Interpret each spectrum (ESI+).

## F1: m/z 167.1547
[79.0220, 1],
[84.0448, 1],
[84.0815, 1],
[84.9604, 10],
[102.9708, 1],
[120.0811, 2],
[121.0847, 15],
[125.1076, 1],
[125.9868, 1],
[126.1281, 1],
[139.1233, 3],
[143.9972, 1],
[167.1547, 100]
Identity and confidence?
Mass differences fit C2H4 to 139.1233, C3H6 to 125.1076. Tentative composition C10H19N2+. tR 10.8 min.

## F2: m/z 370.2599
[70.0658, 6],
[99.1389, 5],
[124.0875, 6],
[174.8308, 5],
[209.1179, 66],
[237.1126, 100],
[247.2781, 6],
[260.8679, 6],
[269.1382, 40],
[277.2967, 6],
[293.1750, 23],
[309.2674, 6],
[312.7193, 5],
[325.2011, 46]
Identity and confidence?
Mass differences fit C2H7N to 325.2011. Fragments: 325.2011 C18H29O5+, 269.1382 C14H21O5+, 209.1179 C12H17O3+. Tentative composition C20H36NO5+. tR 10.8 min.

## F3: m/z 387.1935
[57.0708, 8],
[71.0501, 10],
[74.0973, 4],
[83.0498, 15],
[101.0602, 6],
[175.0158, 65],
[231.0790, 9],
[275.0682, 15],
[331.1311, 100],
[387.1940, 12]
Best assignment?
Mass differences fit C4H8 to 331.1311. Tentative composition C21H27N2O5+. tR 10.2 min.

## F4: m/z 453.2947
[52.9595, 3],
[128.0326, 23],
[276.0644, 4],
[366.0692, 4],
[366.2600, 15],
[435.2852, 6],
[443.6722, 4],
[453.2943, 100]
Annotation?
Mass differences fit H2O to 435.2852. C22H42N2NaO6+; most likely C22H42N2O6 as [M+Na]+. No structure assigned. Class: Carboxylic acids and derivatives. This scan alone may not settle the call. tR 11.1 min.
Candidates for C22H42N2O6 [M+Na]+, with the chance of each: N-3-hydroxy-13-methyl-hexadecanoyl glycyl-serine, CC(C)CCCCCCCCCCCC(O)CC(=O)NCC(=O)NC(CO)C(=O)O 0.30; CCCCCCCCCCCCCCC(O)CC(=O)NCC(=O)NC(CO)C(=O)O (in silico) 0.04; other 0.66

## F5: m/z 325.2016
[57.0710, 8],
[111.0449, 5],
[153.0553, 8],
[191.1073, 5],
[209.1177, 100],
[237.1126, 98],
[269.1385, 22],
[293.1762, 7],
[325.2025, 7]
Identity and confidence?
Mass differences fit C4H8 to 269.1385. Fragment formulas: 269.1385 C14H21O5+, 237.1126 C13H17O4+, 209.1177 C12H17O3+. C18H29O5+; most likely C18H28O5 as [M+H]+. No structure assigned. tR 10.8 min.

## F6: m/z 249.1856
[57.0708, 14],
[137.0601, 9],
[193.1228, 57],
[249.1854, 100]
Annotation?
Mass differences fit C4H8 to 193.1228. Fragment formulas: 193.1228 C12H17O2+, 137.0601 C8H9O2+, 57.0708 C4H9+. Likely 3',5'-Bis(tert-butyl)-4'-hydroxyacetophenone, CC(=O)c1cc(C(C)(C)C)c(O)c(C(C)(C)C)c1 (C16H24O2, [M+H]+). tR 11.0 min.
Candidates for C16H24O2 [M+H]+, with the chance of each: 3',5'-Bis(tert-butyl)-4'-hydroxyacetophenone, CC(=O)c1cc(C(C)(C)C)c(O)c(C(C)(C)C)c1 0.76; 1-(3,5-ditert-butyl-2-hydroxyphenyl)ethanone, CC(=O)c1cc(C(C)(C)C)cc(C(C)(C)C)c1O 0.03; 7-tert-butyl-2,2,8-trimethyl-3,4-dihydrochromen-6-ol, Cc1c2c(cc(O)c1C(C)(C)C)CCC(C)(C)O2 0.03; other 0.18

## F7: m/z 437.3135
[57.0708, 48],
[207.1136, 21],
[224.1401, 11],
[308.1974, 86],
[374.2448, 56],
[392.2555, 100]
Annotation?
Mass differences fit C2H7N to 392.2555. Tentative composition C23H41N4O4+. tR 10.8 min.

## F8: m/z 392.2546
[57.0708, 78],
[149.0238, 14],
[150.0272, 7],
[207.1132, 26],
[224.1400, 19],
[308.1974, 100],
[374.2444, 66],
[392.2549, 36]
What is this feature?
Mass differences fit H2O to 374.2444. Peaks explained: 374.2444 C21H32N3O3+, 308.1974 C16H26N3O3+, 224.1400 C11H18N3O2+, 207.1132 C11H15N2O2+, 149.0238 C8H5O3+, 57.0708 C4H9+. C21H34N3O4+; most likely C21H33N3O4 as [M+H]+. No structure assigned. tR 10.8 min.
Candidates for C21H33N3O4 [M+H]+, with the chance of each: CC(C)(C)C(=O)Nc1cc(NC(=O)C(C)(C)C)c(O)c(NC(=O)C(C)(C)C)c1 (in silico) 0.19; other 0.81

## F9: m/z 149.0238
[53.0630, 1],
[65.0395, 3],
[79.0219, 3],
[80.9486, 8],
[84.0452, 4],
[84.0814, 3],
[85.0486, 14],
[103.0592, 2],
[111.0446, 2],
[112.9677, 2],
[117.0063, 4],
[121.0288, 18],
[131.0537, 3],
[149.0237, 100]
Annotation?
Mass differences fit CO to 121.0288. Small ions: 84.0452 C4H6NO+. Possible markers: 84.0452 (glutamate or glutamine fragment). tR 11.3 min.

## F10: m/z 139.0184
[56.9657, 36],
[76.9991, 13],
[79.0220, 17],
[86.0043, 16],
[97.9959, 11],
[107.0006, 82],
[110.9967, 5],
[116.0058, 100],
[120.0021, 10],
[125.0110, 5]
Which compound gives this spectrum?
Reads as calcium adduct ion (CaC4H7N2O+). This scan alone may not settle the call. tR 10.3 min.

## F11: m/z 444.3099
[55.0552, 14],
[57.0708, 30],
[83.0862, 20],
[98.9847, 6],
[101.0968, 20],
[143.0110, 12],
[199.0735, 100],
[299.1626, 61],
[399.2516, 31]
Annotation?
Mass differences fit C2H7N to 399.2516. C20H47NO7P+; most likely C20H43O7P as [M+NH4]+. No structure assigned. Class: Organic phosphoric acids and derivatives. tR 11.2 min.

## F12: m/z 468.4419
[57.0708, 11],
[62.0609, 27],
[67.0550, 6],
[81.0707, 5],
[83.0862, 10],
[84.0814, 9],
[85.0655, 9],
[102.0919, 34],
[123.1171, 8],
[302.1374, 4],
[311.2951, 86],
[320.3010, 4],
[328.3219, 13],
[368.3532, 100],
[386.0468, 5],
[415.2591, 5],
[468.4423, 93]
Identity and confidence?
Likely CCCCCCCCCCCCCCCCCC(=O)OCCN1C(C)(C)CC(O)CC1(C)C or a close isomer (C29H57NO3, [M+H]+). Class: Fatty Acyls. tR 11.0 min.
Candidates for C29H57NO3 [M+H]+, with the chance of each: CCCCCCCCCCCCCCCCCC(=O)OCCN1C(C)(C)CC(O)CC1(C)C 0.72; other 0.28

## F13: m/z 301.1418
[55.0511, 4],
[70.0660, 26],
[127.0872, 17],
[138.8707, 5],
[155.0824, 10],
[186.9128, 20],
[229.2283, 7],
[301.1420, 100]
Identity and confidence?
Tentative composition C14H17N6O2+. This scan alone may not settle the call. tR 11.3 min.
Candidates for C14H16N6O2 [M+H]+, with the chance of each: CC1(C)NC(=O)N(CCn2nnc(-c3ccccc3)n2)C1=O 0.13; other 0.87

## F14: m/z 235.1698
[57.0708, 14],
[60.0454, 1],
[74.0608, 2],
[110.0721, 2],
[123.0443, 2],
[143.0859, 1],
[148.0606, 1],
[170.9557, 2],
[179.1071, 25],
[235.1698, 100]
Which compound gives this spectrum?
Mass differences fit C4H8 to 179.1071. Tentatively 3,5-Ditert-butyl-4-hydroxybenzaldehyde, CC(C)(C)c1cc(C=O)cc(C(C)(C)C)c1O (C15H22O2, [M+H]+). This scan alone may not settle the call. tR 11.0 min.
Candidates for C15H22O2 [M+H]+, with the chance of each: 3,5-Ditert-butyl-4-hydroxybenzaldehyde, CC(C)(C)c1cc(C=O)cc(C(C)(C)C)c1O 0.65; 3,5-Di-tert-butylsalicylaldehyde, CC(C)(C)c1cc(C=O)c(O)c(C(C)(C)C)c1 0.17; 3,5-Di-tert-butylbenzoic acid, CC(C)(C)c1cc(C(=O)O)cc(C(C)(C)C)c1 0.03; other 0.15

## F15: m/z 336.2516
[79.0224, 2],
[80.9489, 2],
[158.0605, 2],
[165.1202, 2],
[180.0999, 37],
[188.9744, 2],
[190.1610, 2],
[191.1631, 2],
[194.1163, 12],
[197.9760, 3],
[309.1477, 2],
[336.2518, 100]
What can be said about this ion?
C18H35NNaO3+; most likely C18H35NO3 as [M+Na]+. No structure assigned. This scan alone may not settle the call. tR 10.3 min.

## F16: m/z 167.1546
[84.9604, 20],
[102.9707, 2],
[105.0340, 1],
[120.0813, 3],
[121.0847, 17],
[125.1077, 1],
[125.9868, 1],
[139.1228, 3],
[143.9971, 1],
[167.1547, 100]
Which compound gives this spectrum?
Mass differences fit C2H4 to 139.1228. Tentative composition C10H19N2+. The call may need more than this one scan. tR 10.4 min.

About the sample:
Source: Bacteroides thetaiotaomicron
Mass spectrometer: Q Exactive
Method: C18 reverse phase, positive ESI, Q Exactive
Time: 6 h
Strain: VPI-5482
Treatment: no chemical mixture (control)
Extract: methanol-water 1:1
Study: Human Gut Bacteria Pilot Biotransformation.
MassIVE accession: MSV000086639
